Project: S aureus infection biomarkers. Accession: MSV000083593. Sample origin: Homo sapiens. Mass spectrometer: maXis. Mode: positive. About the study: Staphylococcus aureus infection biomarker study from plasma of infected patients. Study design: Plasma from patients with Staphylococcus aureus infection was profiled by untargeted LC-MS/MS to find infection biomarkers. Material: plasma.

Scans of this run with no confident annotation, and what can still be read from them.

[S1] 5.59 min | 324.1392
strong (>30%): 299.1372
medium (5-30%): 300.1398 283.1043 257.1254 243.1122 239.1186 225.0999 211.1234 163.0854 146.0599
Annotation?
Reads as calcium adduct ion (CaC16H27NOCl+).

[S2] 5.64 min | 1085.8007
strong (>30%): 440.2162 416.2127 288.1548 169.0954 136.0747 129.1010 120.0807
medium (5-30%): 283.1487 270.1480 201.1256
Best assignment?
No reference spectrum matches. No formula scored well. Low-mass fragments fit 120.0807 C8H10N+. Commonly read as 120.0807 (phenylalanine immonium), though other structures fit.

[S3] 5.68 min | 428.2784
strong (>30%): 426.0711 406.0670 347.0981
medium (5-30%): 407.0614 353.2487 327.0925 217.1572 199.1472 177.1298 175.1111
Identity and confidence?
Ion formula C26H38NO4+; adduct and structure open. A better scan would help confirm this. Some main peaks are unassigned, so the spectrum may be mixed.

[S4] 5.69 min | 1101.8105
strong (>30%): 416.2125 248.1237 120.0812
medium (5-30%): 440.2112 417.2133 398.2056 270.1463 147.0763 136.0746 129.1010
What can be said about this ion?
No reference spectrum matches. No formula scored well. Low-mass fragments fit 120.0812 C8H10N+. Commonly read as 120.0812 (phenylalanine immonium), though other structures fit.

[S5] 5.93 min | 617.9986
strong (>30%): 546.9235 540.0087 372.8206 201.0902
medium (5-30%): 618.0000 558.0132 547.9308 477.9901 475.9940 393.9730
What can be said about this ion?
Likely inorganic or metal-containing ion.

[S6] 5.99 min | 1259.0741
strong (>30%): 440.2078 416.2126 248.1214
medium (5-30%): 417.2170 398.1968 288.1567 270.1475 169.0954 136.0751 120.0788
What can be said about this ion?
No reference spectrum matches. No formula scored well.

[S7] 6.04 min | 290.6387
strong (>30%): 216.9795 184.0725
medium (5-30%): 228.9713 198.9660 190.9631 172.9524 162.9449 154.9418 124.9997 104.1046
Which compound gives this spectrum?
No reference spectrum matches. No formula scored well.

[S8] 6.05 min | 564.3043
strong (>30%): 505.2324 [C25H39NaO7P+ (loss of C3H9N)] 146.9806 [C2H5NaO4P+] 104.1058 [C5H14NO+]
medium (5-30%): 507.2433 [C25H41NaO7P+ (loss of C3H7N)] 506.2351 477.1672 461.2025 [C23H35NaO6P+] 361.2018 184.0729 105.1104
Best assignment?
Likely the lipid LPC 20:5 (C28H48NO7P, [M+Na]+).

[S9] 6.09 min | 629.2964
strong (>30%): 313.1534 [C18H21N2O3+]
medium (5-30%): 317.1470 [C17H21N2O4+] 314.1587 285.1229 [C16H17N2O3+] 255.1125 [C15H15N2O2+] 243.1120 [C14H15N2O2+]
weak (<5%): 315.1598 286.1264 271.1441 225.1017
Which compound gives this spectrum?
Tentative composition C35H41N4O7+. Likely class: Tetrapyrroles and derivatives.

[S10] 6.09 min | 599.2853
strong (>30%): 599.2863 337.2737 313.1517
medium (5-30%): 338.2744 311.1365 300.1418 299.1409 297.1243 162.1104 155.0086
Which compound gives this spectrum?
Tentative composition C34H39N4O6+.

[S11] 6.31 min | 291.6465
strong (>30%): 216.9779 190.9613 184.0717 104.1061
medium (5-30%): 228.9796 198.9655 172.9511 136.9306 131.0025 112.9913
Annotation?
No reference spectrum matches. No formula scored well.

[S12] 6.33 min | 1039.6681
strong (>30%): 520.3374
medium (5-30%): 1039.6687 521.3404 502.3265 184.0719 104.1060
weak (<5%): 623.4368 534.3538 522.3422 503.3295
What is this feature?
Tentative composition C52H101N2O14P2+. Some main peaks are unassigned, so the spectrum may be mixed.

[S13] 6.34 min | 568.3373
strong (>30%): 184.0721 [C5H15NO4P+]
medium (5-30%): 568.3349 [precursor] 507.2450 185.0749 124.9994 [C2H6O4P+] 104.1062 [C5H14NO+]
weak (<5%): 550.3249 508.2486 146.9816 86.0964
Identity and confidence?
Likely the lipid LPC 22:6 (C30H50NO7P, [M+H]+).

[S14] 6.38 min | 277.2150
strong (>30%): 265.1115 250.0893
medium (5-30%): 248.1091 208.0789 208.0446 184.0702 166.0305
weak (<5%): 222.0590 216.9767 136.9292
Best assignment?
Tentative composition C18H29O2+. A better scan would help confirm this. Some main peaks are unassigned, so the spectrum may be mixed.

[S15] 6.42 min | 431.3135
strong (>30%): 395.2922 [C27H39O2+ (loss of 2 H2O)] 367.2978 [C26H39O+ (loss of CH2O2 + H2O)] 269.1888 [C19H25O+] 177.1256 [C12H17O+] 149.0951 [C10H13O+] 97.0642 [C6H9O+]
medium (5-30%): 413.3074 175.1109 [C12H15O+] 159.1150 133.0995
Which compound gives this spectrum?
[M+H]+ of C27H42O4, probably CC(CCCC(C)C1CCC2C3C(O)CC4=CC(=O)CCC4(C)C3CCC12C)C(=O)O. Likely class: Steroids and steroid derivatives.
Chance of each structure for C27H42O4 [M+H]+: 0.82 CC(CCCC(C)C1CCC2C3C(O)CC4=CC(=O)CCC4(C)C3CCC12C)C(=O)O; 0.07 CC(CCCC(C)C1CCC2C3CCC4=CC(=O)C(O)CC4(C)C3CCC12C)C(=O)O; 0.11 none of these

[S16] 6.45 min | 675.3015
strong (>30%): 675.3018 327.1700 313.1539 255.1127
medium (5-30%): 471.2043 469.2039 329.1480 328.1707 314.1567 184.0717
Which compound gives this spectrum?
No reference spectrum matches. Tentative formulas, best first: C37H47N4O4S2+ 0.20.

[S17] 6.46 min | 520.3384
strong (>30%): 184.0724 [C5H15NO4P+]
medium (5-30%): 520.3397 [precursor] 459.2456 313.2729 [C19H37O3+] 185.0754 146.9806 124.9990 [C2H6O4P+] 104.1059 [C5H14NO+]
weak (<5%): 314.2781 86.0962
What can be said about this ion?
A weak lead: LPC 18:2, C26H50NO7P, [M+H]+.

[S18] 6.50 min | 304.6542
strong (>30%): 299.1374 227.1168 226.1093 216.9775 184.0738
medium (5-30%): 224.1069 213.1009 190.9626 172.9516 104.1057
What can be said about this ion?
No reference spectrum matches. No formula scored well. Low-mass fragments fit 104.1057 C5H14NO+. Commonly read as 104.1057 (choline), though other structures fit.

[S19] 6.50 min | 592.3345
strong (>30%): 534.2669 533.2637 [C27H43NaO7P+ (loss of C3H9N)] 146.9807 [C2H5NaO4P+] 104.1064 [C5H14NO+]
medium (5-30%): 409.2667 387.2846 [C23H40NaO3+] 300.1376 [C21H18NO+] 299.1384 184.0764 180.1028
Best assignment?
A weak lead: LPC 22:5, C30H52NO7P, [M+Na]+.

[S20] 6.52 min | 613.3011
strong (>30%): 313.1532 [C18H21N2O3+]
medium (5-30%): 611.2849 314.1569 311.1397
weak (<5%): 315.1627 312.1385 298.1267 285.1540 285.1305 239.1169
What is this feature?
[M+H]+ of C35H40N4O6; a weak lead is C=CC1=C(C)C(=Cc2[nH]c(Cc3[nH]c(C=C4NC(=O)C(C=C)=C4C)c(C)c3CCC(=O)OC)c(CCC(=O)OC)c2C)NC1=O or something close to it. Likely class: Tetrapyrroles and derivatives.
Chance of each structure for C35H40N4O6 [M+H]+: 0.30 C=CC1=C(C)C(=Cc2[nH]c(Cc3[nH]c(C=C4NC(=O)C(C)=C4C=C)c(C)c3CCC(=O)OC)c(CCC(=O)OC)c2C)NC1=O; 0.17 C=CC1=C(C)C(=O)NC1=Cc1[nH]c(Cc2[nH]c(C=C3NC(=O)C(C)=C3C=C)c(C)c2CCC(=O)OC)c(CCC(=O)OC)c1C; 0.08 C=CC1=C(C)C(=Cc2[nH]c(Cc3[nH]c(C=C4NC(=O)C(C=C)=C4C)c(C)c3C(C)CC(=O)O)c(C(C)CC(=O)O)c2C)NC1=O; 0.07 C=CC1=C(C)C(=Cc2[nH]c(Cc3[nH]c(C=C4NC(=O)C(C=C)=C4C)c(C)c3CCC(=O)OC)c(CCC(=O)OC)c2C)NC1=O; 0.04 C=CC1=C(C)C(=O)NC1=Cc1[nH]c(Cc2[nH]c(C=C3NC(=O)C(C)=C3C=C)c(C)c2CC(C)C(=O)O)c(CC(C)C(=O)O)c1C; 0.34 none of these

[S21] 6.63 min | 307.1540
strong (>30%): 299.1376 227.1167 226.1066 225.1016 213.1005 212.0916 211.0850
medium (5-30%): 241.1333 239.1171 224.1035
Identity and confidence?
Likely metal adduct ion.

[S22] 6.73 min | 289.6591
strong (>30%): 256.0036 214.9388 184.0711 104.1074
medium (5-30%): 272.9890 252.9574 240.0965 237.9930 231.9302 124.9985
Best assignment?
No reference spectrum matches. No formula scored well.

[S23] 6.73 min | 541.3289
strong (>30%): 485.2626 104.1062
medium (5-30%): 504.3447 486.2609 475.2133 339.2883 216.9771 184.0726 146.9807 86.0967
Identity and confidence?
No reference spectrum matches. No formula scored well. Low-mass fragments fit 104.1062 C5H14NO+, 86.0967 C5H12N+. Commonly read as 104.1062 (choline), though other structures fit.

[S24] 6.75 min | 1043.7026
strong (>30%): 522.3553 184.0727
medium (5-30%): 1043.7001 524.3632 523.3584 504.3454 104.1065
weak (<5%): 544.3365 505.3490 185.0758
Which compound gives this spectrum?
Ion formula C52H105N2O14P2+; adduct and structure open. Some main peaks are unassigned, so the spectrum may be mixed.

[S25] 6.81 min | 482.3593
strong (>30%): 184.0722 [C5H15NO4P+] 125.0001 [C2H6O4P+] 104.1072 [C5H14NO+]
medium (5-30%): 482.3625 [precursor] 480.3452 275.1489 246.9873 240.1007 181.0224 86.0973
Identity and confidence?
Likely the lipid LPC O-16:0 (C24H52NO6P, [M+H]+).

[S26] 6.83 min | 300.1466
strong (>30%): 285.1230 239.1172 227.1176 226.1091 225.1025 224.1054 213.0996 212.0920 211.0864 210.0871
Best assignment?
Tentative composition C20H18N3+. May be an in-source fragment. Some main peaks are unassigned, so the spectrum may be mixed.

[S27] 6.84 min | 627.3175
strong (>30%): 327.1695 [C19H23N2O3+] 313.1552 [C18H21N2O3+]
medium (5-30%): 625.0392 624.0363 328.1712 314.1583 184.0725
weak (<5%): 325.1549 [C19H21N2O3+] 313.0948 [C20H13N2O2+] 298.1284 [C14H20NO6+]
What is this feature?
C36H43N4O6+; most likely C36H42N4O6 as [M+H]+. No structure assigned. Likely class: Tetrapyrroles and derivatives.

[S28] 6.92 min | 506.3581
strong (>30%): 184.0722 [C5H15NO4P+] 104.1063 [C5H14NO+]
medium (5-30%): 506.3593 [precursor] 240.0991 [C8H19NO5P+] 181.0262 [C5H10O5P+] 124.9995 [C2H6O4P+] 86.0973
weak (<5%): 185.0753 166.0629 [C5H13NO3P+] 105.1099
Which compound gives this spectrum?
A weak lead: LPC O-18:2, C26H52NO6P, [M+H]+.

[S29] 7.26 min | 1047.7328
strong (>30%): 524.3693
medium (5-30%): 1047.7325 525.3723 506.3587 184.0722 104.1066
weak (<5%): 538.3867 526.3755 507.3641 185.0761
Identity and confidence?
Ion formula C52H109N2O14P2+; adduct and structure open. Some main peaks are unassigned, so the spectrum may be mixed.

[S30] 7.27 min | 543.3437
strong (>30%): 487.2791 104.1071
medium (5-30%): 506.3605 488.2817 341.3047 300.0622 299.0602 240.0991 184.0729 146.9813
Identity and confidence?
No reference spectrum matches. No formula scored well. Precursor loses C4H8 to 487.2791. Low-mass fragments fit 104.1071 C5H14NO+. Commonly read as 104.1071 (choline), though other structures fit.
